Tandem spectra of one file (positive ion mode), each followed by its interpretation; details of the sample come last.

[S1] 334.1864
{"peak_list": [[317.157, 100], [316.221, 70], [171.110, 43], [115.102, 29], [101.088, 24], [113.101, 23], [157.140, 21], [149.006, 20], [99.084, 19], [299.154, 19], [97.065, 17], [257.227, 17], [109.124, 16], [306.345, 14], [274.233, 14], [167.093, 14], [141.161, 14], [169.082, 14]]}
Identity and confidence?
Fragments with one fitting formula: 167.093 C7H11N4O+, 97.065 C6H9O+. No confident formula. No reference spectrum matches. Retention time: 661 s.

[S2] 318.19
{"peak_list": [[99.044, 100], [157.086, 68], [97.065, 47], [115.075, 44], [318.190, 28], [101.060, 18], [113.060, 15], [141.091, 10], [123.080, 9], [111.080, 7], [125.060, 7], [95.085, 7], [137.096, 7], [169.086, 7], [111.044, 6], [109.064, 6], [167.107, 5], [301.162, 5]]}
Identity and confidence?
Fragments with one fitting formula: 157.086 C8H13O3+, 99.044 C5H7O2+, 97.065 C6H9O+. No confident formula. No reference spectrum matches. Retention time: 662 s.

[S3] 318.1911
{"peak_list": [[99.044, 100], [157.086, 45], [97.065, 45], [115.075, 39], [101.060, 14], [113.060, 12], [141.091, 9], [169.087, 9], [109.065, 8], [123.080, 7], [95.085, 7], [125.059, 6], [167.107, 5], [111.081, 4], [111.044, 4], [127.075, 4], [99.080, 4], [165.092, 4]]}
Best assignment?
Fragments with one fitting formula: 157.086 C8H13O3+, 99.044 C5H7O2+, 97.065 C6H9O+. No confident formula. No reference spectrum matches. Retention time: 674 s.

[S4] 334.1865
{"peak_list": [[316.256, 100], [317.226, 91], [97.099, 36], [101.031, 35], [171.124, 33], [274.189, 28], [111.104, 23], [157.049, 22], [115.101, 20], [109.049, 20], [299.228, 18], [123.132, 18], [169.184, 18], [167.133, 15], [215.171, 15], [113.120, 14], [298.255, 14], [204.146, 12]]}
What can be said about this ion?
Fragments with one fitting formula: 171.124 C7H15N4O+, 157.049 C7H9O4+. No confident formula. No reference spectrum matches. Retention time: 687 s.

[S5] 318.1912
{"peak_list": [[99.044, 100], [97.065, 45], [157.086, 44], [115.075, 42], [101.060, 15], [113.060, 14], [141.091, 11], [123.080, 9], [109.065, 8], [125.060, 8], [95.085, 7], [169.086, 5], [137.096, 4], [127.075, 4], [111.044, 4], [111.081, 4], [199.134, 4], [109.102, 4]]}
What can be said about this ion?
Fragments with one fitting formula: 157.086 C8H13O3+, 99.044 C5H7O2+, 97.065 C6H9O+. No confident formula. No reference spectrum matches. Retention time: 687 s.

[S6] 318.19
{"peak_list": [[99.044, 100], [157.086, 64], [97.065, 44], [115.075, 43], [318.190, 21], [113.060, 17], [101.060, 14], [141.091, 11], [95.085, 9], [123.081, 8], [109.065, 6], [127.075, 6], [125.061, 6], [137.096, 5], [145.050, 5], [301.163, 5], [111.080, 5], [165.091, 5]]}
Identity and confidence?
Fragments with one fitting formula: 157.086 C8H13O3+, 99.044 C5H7O2+, 97.065 C6H9O+. No confident formula. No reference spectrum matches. Retention time: 699 s.

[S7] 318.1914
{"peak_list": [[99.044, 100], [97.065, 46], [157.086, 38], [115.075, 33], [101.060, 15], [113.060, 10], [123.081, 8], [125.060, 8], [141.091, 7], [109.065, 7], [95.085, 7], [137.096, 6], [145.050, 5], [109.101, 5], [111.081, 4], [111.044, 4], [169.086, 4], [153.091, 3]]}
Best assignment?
Fragments with one fitting formula: 157.086 C8H13O3+, 99.044 C5H7O2+, 97.065 C6H9O+. No confident formula. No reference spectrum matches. Retention time: 709 s.

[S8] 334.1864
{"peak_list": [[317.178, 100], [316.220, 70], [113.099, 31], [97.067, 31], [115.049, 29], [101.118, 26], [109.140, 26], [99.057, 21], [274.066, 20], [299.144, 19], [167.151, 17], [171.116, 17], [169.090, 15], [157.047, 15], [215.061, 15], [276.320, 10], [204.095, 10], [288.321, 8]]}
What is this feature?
No confident formula. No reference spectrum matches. Retention time: 712 s.

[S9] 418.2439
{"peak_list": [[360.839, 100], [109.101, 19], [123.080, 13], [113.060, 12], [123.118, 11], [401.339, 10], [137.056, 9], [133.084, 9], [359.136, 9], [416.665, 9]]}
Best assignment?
Fragments with one fitting formula: 113.060 C6H9O2+, 109.101 C8H13+. No confident formula. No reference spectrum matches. Retention time: 712 s.

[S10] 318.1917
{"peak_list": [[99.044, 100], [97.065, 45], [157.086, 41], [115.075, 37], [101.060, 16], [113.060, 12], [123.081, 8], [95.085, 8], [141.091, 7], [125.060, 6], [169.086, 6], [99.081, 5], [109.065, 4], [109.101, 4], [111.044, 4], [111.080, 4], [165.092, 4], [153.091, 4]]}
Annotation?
Fragments with one fitting formula: 157.086 C8H13O3+, 99.044 C5H7O2+, 97.065 C6H9O+. No confident formula. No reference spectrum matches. Retention time: 721 s.

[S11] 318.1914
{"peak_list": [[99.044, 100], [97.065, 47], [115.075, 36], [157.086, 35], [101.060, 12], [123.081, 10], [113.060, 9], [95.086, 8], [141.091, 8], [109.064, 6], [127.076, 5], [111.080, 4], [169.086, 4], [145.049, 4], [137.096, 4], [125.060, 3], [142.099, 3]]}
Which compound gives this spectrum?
Fragments with one fitting formula: 115.075 C6H11O2+, 99.044 C5H7O2+, 97.065 C6H9O+. No confident formula. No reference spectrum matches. Retention time: 732 s.

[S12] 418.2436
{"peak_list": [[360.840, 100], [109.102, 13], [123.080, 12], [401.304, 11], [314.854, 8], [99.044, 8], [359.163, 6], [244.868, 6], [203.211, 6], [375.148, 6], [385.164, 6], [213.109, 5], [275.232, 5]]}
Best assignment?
Fragments with one fitting formula: 109.102 C8H13+, 99.044 C5H7O2+. No confident formula. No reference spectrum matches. Retention time: 739 s.

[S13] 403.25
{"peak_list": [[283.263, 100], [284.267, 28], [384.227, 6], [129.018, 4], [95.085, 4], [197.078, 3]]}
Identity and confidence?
No confident formula. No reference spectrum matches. Retention time: 741 s.

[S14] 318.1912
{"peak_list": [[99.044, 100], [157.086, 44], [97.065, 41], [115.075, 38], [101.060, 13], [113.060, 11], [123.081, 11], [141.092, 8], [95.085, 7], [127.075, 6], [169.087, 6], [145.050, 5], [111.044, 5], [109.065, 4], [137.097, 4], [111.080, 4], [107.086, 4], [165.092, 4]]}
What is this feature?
Fragments with one fitting formula: 157.086 C8H13O3+, 99.044 C5H7O2+, 97.065 C6H9O+. No confident formula. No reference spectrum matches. Retention time: 744 s.

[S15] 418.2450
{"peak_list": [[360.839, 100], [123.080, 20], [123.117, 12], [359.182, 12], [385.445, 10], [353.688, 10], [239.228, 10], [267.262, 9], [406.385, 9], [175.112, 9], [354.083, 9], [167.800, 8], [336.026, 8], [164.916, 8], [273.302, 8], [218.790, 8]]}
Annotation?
Fragments with one fitting formula: 123.117 C9H15+, 123.080 C8H11O+. No confident formula. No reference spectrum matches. Retention time: 753 s.

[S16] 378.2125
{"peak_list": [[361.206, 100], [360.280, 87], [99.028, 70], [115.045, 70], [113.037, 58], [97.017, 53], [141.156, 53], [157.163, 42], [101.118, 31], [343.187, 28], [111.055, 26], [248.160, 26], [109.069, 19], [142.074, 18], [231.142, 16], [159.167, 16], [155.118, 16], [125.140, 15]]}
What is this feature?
Fragments with one fitting formula: 155.118 C8H15N2O+, 111.055 C5H7N2O+. No confident formula. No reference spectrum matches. Retention time: 755 s.

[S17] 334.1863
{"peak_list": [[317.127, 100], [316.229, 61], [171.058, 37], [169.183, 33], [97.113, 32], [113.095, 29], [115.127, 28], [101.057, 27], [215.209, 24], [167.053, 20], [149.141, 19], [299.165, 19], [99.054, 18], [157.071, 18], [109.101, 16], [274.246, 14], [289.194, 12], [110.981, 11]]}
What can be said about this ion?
Fragments with one fitting formula: 109.101 C8H13+. No confident formula. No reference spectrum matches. Retention time: 756 s.

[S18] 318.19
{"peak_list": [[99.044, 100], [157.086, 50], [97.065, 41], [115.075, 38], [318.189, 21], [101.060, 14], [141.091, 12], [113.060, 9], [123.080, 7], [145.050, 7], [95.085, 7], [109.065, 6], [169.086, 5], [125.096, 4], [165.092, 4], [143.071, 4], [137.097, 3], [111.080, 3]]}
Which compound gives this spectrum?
Fragments with one fitting formula: 157.086 C8H13O3+, 99.044 C5H7O2+, 97.065 C6H9O+. No confident formula. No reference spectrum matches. Retention time: 756 s.

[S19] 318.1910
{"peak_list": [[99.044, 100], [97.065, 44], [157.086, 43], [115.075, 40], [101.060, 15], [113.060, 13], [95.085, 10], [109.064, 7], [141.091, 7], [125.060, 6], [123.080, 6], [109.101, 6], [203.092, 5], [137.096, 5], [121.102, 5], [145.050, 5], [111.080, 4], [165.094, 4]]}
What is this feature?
Fragments with one fitting formula: 157.086 C8H13O3+, 99.044 C5H7O2+, 97.065 C6H9O+. No confident formula. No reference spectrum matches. Retention time: 768 s.

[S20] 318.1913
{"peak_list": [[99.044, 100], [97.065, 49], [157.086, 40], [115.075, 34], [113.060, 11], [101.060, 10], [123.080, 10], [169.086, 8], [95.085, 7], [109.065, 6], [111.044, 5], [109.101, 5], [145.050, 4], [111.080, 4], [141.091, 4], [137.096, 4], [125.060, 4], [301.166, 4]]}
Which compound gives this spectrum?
Fragments with one fitting formula: 157.086 C8H13O3+, 99.044 C5H7O2+, 97.065 C6H9O+. No confident formula. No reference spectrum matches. Retention time: 778 s.

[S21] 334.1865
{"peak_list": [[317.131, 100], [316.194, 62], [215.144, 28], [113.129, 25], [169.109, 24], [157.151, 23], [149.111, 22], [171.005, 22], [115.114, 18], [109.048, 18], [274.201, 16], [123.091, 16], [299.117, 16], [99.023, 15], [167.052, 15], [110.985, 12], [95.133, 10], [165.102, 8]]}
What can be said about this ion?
Fragments with one fitting formula: 169.109 C7H13N4O+. No confident formula. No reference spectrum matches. Retention time: 787 s.

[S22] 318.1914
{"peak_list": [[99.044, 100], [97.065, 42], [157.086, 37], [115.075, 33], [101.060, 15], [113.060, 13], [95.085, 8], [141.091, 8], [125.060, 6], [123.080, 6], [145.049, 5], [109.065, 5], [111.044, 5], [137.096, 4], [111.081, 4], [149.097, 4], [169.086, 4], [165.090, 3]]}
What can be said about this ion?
Fragments with one fitting formula: 157.086 C8H13O3+, 99.044 C5H7O2+, 97.065 C6H9O+. No confident formula. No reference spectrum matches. Retention time: 788 s.

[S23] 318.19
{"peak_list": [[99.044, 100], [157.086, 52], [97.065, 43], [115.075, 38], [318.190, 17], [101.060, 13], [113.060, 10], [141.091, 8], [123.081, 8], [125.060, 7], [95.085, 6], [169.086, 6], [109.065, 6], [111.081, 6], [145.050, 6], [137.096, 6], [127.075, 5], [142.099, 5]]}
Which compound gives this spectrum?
Fragments with one fitting formula: 157.086 C8H13O3+, 99.044 C5H7O2+, 97.065 C6H9O+. No confident formula. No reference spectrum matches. Retention time: 800 s.

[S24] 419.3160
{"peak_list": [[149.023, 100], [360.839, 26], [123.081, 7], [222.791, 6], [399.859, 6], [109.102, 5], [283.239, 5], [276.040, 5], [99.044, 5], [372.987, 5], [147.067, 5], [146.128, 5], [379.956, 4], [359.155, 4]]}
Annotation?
Fragments with one fitting formula: 123.081 C8H11O+. No confident formula. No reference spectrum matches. Retention time: 801 s.

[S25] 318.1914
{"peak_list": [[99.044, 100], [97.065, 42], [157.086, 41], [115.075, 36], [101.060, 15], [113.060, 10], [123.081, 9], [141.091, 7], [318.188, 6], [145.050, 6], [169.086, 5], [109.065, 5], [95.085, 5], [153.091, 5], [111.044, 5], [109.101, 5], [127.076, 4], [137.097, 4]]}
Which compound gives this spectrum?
Fragments with one fitting formula: 157.086 C8H13O3+, 99.044 C5H7O2+, 97.065 C6H9O+. No confident formula. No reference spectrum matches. Retention time: 813 s.

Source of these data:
MS platform: LTQ Velos ETD
Run type: blank
Method: LC-MS/MS lipidomics positive mode
Project: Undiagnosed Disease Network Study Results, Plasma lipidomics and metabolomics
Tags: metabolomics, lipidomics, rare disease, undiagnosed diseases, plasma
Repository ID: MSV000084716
